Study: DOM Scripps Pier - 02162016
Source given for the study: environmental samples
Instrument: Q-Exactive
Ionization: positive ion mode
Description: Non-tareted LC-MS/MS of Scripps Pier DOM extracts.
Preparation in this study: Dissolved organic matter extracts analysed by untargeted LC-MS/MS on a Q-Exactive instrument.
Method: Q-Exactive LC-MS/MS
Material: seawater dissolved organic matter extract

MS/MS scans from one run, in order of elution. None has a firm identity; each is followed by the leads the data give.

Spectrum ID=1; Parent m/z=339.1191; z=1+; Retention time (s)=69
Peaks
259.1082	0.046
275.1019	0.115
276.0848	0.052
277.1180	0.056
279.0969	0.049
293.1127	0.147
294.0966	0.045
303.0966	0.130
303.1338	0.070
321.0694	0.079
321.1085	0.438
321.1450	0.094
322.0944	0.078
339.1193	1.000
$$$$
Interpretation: Likely formula C15H18N2O7 ([M+H]+, ion C15H19N2O7+).

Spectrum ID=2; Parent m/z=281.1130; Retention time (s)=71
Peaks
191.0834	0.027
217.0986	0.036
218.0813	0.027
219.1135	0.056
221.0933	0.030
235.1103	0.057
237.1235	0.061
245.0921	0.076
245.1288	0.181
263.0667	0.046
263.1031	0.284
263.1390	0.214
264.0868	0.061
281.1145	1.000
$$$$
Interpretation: The ion is C13H17N2O5+. This scan alone may not settle the call. Estimated probability 0.95.
Fragment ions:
281.1145 C13H17N2O5+ precursor
264.0868 C13H14NO5+ (NH3 lost)
263.1031 C13H15N2O4+ (H2O lost)
245.0921 C13H13N2O3+ (2 H2O lost)
237.1235 C12H17N2O3+ (CO2 lost)
221.0933 C11H13N2O3+ (C2H4O2 lost)
219.1135 C12H15N2O2+ (CH2O3 lost)
218.0813 C12H12NO3+ (CH5NO2 lost)

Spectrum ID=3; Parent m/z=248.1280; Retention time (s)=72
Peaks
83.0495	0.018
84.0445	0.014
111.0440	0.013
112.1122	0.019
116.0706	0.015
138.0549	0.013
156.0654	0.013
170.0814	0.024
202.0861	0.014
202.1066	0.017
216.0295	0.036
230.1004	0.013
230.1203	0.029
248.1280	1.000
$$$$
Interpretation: The ion is C14H18NO3+. This scan alone may not settle the call. Estimated probability 0.92.
Fragment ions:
248.1280 C14H18NO3+ precursor
202.0861 C12H12NO2+ (C2H6O lost)
170.0814 C8H12NO3+ (C6H6 lost)
156.0654 C7H10NO3+ (C7H8 lost)
138.0549 C7H8NO2+ (C7H10O lost)
116.0706 C5H10NO2+ (C9H8O lost)
112.1122 C7H14N+ (C7H4O3 lost)
111.0440 C6H7O2+ (C8H11NO lost)
84.0445 C4H6NO+ (C10H12O2 lost)
83.0495 C5H7O+ (C9H11NO2 lost)

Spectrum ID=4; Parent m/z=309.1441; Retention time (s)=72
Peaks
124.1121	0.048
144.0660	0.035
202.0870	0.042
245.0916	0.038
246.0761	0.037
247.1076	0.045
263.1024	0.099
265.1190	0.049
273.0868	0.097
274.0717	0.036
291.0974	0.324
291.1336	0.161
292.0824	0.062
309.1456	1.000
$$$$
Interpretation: Ion formula probably C15H21N2O5+. Possibly formed in the source. Estimated probability 0.77.
Fragment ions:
309.1456 C15H21N2O5+ precursor
291.1336 C15H19N2O4+ (H2O lost)
265.1190 C13H17N2O4+ (C2H4O lost)
263.1024 C13H15N2O4+ (C2H6O lost)
247.1076 C13H15N2O3+ (C2H6O2 lost)
246.0761 C13H12NO4+ (C2H9NO lost)
245.0916 C13H13N2O3+ (C2H8O2 lost)
202.0870 C12H12NO2+ (C3H9NO3 lost)
144.0660 C6H10NO3+ (C9H11NO2 lost)
124.1121 C8H14N+ (C7H7NO5 lost)

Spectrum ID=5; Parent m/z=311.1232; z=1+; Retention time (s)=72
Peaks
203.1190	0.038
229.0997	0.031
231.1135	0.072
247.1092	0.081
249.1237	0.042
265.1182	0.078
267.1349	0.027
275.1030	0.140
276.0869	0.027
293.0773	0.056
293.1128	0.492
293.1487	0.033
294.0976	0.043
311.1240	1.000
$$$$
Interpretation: Likely formula C14H18N2O6 ([M+H]+, ion C14H19N2O6+). Estimated probability 0.88.
Fragment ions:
311.1240 C14H19N2O6+ precursor
294.0976 C14H16NO6+ (NH3 lost)
293.1128 C14H17N2O5+ (H2O lost)
276.0869 C14H14NO5+ (H2O + NH3 lost)
275.1030 C14H15N2O4+ (2 H2O lost)
267.1349 C13H19N2O4+ (CO2 lost)
265.1182 C13H17N2O4+ (CH2O2 lost)
249.1237 C13H17N2O3+ (CH2O3 lost)
231.1135 C13H15N2O2+ (CH4O4 lost)
203.1190 C12H15N2O+ (C2H4O5 lost)

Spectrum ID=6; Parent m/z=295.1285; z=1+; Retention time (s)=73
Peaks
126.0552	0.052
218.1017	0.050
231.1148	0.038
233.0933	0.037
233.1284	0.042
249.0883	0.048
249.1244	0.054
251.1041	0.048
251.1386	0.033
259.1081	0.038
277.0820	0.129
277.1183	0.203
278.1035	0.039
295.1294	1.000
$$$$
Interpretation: Ion formula probably C14H19N2O5+. This scan alone may not settle the call. Estimated probability 0.89.
Fragment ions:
295.1294 C14H19N2O5+ precursor
278.1035 C14H16NO5+ (NH3 lost)
277.1183 C14H17N2O4+ (H2O lost)
259.1081 C14H15N2O3+ (2 H2O lost)
251.1386 C13H19N2O3+ (CO2 lost)
249.1244 C13H17N2O3+ (CH2O2 lost)
249.0883 C12H13N2O4+ (C2H6O lost)
233.1284 C13H17N2O2+ (CH2O3 lost)
233.0933 C12H13N2O3+ (C2H6O2 lost)
218.1017 C9H16NO5+ (C5H3N lost)
126.0552 C6H8NO2+ (C8H11NO3 lost)

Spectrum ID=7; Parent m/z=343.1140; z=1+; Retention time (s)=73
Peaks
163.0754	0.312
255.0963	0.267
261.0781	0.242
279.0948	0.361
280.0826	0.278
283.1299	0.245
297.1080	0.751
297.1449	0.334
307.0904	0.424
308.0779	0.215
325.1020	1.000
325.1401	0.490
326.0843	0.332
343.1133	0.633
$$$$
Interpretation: The ion is C14H19N2O8+. Estimated probability 0.94.
Fragment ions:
343.1133 C14H19N2O8+ precursor
308.0779 C14H14NO7+ (H2O + NH3 lost)
297.1080 C13H17N2O6+ (CH2O2 lost)
280.0826 C13H14NO6+ (CH5NO2 lost)
163.0754 C10H11O2+ (C4H8N2O6 lost)

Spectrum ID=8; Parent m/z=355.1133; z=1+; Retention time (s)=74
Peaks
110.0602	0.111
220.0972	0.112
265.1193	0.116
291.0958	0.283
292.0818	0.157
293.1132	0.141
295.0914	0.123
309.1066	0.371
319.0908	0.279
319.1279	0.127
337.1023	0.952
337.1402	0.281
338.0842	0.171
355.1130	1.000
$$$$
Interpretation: Likely formula C15H18N2O8 ([M+H]+, ion C15H19N2O8+).

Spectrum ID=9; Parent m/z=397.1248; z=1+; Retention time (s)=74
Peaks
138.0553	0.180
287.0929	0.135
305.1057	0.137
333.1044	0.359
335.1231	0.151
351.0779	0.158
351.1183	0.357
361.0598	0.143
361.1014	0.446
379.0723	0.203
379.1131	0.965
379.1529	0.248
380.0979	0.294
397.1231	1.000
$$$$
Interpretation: Ion formula probably C17H21N2O9+. This ion alone may not settle the call. Estimated probability 0.60.
Fragment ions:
397.1231 C17H21N2O9+ precursor
380.0979 C17H18NO9+ (NH3 lost)
379.1131 C17H19N2O8+ (H2O lost)
351.1183 C16H19N2O7+ (CH2O2 lost)
138.0553 C7H8NO2+

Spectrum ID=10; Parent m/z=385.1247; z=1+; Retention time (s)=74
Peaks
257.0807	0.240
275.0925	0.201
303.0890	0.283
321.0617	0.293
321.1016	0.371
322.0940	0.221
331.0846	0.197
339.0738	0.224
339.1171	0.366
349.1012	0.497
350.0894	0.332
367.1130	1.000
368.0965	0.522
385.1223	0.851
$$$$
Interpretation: Ion formula probably C20H21N2O4S+.

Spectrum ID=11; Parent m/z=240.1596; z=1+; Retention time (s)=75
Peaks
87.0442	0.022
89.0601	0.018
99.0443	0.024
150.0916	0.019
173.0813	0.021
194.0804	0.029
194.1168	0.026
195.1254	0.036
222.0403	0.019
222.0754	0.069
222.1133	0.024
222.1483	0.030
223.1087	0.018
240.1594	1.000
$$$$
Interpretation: Ion formula probably C13H22NO3+. This ion alone may not settle the call.

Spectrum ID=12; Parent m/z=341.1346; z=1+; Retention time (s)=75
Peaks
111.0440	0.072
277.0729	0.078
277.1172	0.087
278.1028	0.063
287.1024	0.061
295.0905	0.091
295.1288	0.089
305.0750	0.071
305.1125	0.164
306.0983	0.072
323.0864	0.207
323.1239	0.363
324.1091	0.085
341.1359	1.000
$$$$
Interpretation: Likely formula C15H20N2O7 ([M+H]+, ion C15H21N2O7+). Estimated probability 0.87.
Fragment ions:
341.1359 C15H21N2O7+ precursor
324.1091 C15H18NO7+ (NH3 lost)
323.1239 C15H19N2O6+ (H2O lost)
306.0983 C15H16NO6+ (H2O + NH3 lost)
295.1288 C14H19N2O5+ (CH2O2 lost)
287.1024 C15H15N2O4+ (3 H2O lost)
278.1028 C14H16NO5+ (CH5NO2 lost)
111.0440 C6H7O2+

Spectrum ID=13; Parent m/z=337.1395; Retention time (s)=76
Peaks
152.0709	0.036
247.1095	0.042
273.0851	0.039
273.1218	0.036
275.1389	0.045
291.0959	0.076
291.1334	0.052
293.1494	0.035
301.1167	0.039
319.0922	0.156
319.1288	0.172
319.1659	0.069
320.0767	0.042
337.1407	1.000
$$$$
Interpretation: Ion formula probably C16H21N2O6+.

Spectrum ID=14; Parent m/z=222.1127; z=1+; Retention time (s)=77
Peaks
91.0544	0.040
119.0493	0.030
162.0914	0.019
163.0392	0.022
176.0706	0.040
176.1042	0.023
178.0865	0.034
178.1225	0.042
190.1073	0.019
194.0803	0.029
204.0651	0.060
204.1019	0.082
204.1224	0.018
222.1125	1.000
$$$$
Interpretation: Likely formula C12H15NO3 ([M+H]+, ion C12H16NO3+). Estimated probability 0.77.
Fragment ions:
222.1125 C12H16NO3+ precursor
204.1019 C12H14NO2+ (H2O lost)
178.1225 C11H16NO+ (CO2 lost)
178.0865 C10H12NO2+ (C2H4O lost)
176.0706 C10H10NO2+ (C2H6O lost)
163.0392 C9H7O3+ (C3H9N lost)
162.0914 C10H12NO+ (C2H4O2 lost)
119.0493 C8H7O+ (C4H9NO2 lost)
91.0544 C7H7+ (C5H9NO3 lost)

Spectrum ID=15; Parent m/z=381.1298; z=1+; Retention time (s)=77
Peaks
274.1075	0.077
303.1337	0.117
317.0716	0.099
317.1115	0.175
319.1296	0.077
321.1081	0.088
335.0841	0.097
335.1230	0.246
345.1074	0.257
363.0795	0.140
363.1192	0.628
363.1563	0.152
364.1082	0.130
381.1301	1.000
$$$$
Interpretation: Likely metal adduct ion. Estimated probability 0.64.

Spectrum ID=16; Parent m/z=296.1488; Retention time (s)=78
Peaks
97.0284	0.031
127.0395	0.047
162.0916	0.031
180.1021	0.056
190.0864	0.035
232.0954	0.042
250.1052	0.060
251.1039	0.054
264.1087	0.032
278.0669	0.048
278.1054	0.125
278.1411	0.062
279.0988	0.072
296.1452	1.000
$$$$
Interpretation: Fragments with one fitting formula: 127.0395 C6H7O3+, 97.0284 C5H5O2+. Formula: undetermined. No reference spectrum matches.

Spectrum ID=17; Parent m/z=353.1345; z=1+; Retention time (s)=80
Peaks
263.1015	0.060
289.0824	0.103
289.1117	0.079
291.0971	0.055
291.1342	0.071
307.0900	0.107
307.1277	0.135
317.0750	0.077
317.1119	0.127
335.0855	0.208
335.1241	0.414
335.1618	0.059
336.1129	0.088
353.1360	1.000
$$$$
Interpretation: Ion formula probably C16H21N2O7+.

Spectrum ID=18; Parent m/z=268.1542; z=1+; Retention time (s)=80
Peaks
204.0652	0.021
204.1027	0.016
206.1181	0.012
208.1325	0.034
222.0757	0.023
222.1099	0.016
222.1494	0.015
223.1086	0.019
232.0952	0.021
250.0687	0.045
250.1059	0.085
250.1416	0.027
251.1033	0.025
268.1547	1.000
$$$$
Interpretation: Ion formula probably C14H22NO4+. This scan alone may not settle the call.

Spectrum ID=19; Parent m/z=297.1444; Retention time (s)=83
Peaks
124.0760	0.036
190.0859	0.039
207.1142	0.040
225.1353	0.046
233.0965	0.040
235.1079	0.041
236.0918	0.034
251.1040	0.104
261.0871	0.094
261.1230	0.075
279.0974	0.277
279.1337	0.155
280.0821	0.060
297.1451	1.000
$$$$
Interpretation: Ion formula probably C14H21N2O5+. This ion alone may not settle the call. Estimated probability 0.83.
Fragment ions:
297.1451 C14H21N2O5+ precursor
279.1337 C14H19N2O4+ (H2O lost)
261.1230 C14H17N2O3+ (2 H2O lost)
251.1040 C12H15N2O4+ (C2H6O lost)
236.0918 C12H14NO4+ (C2H7NO lost)
235.1079 C12H15N2O3+ (C2H6O2 lost)
190.0859 C11H12NO2+ (C3H9NO3 lost)
124.0760 C7H10NO+ (C7H11NO4 lost)

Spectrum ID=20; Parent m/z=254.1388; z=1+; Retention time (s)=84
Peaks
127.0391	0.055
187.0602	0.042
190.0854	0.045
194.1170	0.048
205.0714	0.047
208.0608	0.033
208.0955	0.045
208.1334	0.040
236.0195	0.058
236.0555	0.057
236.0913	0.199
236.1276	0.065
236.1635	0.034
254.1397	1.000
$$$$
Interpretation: Ion formula probably C13H20NO4+.

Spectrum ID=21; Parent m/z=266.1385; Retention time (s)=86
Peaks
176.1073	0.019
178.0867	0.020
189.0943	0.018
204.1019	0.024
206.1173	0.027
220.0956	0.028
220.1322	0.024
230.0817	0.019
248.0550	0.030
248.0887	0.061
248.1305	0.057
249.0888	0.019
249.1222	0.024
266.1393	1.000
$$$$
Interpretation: Ion formula probably C14H20NO4+. This ion alone may not settle the call.

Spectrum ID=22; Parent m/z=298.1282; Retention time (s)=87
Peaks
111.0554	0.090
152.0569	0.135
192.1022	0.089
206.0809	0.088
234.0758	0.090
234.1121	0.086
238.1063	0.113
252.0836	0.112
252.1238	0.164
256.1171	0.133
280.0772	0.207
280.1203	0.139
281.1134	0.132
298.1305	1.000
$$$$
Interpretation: Neutral losses: C2H2O to 256.1171, CH2O2 to 252.1238, C2H4O2 to 238.1063, CH2O2 + H2O to 234.1121. Fragments with one fitting formula: 111.0554 C5H7N2O+. Formula: undetermined. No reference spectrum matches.

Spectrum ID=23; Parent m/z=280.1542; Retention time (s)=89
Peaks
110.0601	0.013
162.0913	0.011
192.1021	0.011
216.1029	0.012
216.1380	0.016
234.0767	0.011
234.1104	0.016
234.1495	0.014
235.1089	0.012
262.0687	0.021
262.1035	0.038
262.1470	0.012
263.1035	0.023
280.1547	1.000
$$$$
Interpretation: Ion formula probably C15H22NO4+.

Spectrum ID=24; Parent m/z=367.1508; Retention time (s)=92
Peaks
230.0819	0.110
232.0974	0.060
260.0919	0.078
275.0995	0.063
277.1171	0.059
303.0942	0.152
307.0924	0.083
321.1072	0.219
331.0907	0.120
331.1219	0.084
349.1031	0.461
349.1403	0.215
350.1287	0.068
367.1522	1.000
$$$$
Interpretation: Ion formula probably C17H23N2O7+. This scan alone may not settle the call.

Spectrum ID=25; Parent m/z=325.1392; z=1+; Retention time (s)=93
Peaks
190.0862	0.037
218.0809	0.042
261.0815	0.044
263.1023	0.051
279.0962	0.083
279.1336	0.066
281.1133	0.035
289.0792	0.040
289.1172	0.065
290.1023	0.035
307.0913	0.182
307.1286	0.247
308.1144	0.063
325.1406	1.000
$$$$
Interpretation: Likely formula C15H20N2O6 ([M+H]+, ion C15H21N2O6+). Estimated probability 0.77.
Fragment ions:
325.1406 C15H21N2O6+ precursor
307.1286 C15H19N2O5+ (H2O lost)
290.1023 C15H16NO5+ (H2O + NH3 lost)
281.1133 C13H17N2O5+ (C2H4O lost)
279.1336 C14H19N2O4+ (CH2O2 lost)
263.1023 C13H15N2O4+ (C2H6O2 lost)
218.0809 C12H12NO3+ (C3H9NO3 lost)
190.0862 C11H12NO2+ (C4H9NO4 lost)

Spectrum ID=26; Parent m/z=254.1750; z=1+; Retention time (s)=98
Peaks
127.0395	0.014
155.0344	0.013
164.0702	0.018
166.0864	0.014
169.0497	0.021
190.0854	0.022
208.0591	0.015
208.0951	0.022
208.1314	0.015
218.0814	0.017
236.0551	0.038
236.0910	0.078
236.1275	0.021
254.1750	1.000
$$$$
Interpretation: Fragments with one fitting formula: 127.0395 C6H7O3+. Formula: undetermined. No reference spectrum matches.

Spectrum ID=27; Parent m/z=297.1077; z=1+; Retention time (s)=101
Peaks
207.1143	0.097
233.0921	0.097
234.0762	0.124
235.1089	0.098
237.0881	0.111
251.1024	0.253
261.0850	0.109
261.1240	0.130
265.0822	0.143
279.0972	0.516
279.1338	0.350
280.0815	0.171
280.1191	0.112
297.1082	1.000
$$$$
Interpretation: Likely formula C13H16N2O6 ([M+H]+, ion C13H17N2O6+). Estimated probability 0.85.
Fragment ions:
297.1082 C13H17N2O6+ precursor
280.0815 C13H14NO6+ (NH3 lost)
279.0972 C13H15N2O5+ (H2O lost)
265.0822 C12H13N2O5+ (CH4O lost)
251.1024 C12H15N2O4+ (CH2O2 lost)
237.0881 C11H13N2O4+ (C2H4O2 lost)
235.1089 C12H15N2O3+ (CH2O3 lost)
234.0762 C12H12NO4+ (CH5NO2 lost)
233.0921 C12H13N2O3+ (CH2O2 + H2O lost)

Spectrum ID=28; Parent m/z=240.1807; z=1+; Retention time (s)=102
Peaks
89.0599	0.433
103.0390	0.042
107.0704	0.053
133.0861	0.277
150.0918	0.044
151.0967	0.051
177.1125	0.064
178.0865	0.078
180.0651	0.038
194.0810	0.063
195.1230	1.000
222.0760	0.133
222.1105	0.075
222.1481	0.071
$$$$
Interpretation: Likely formula C10H22O5 ([M+NH4]+, ion C10H26NO5+). This scan alone may not settle the call. Estimated probability 0.85.
Fragment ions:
195.1230 C8H19O5+ (C2H7N lost)
177.1125 C8H17O4+ (C2H9NO lost)
151.0967 C6H15O4+ (C4H11NO lost)
107.0704 C4H11O3+ (C6H15NO2 lost)
103.0390 C4H7O3+ (C6H19NO2 lost)
89.0599 C4H9O2+ (C6H17NO3 lost)

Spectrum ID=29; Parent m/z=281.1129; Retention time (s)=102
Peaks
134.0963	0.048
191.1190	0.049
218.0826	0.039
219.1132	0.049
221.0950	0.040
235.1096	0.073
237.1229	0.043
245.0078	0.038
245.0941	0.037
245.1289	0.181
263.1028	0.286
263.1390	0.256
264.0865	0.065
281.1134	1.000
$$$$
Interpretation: Ion formula probably C13H17N2O5+. This scan alone may not settle the call.
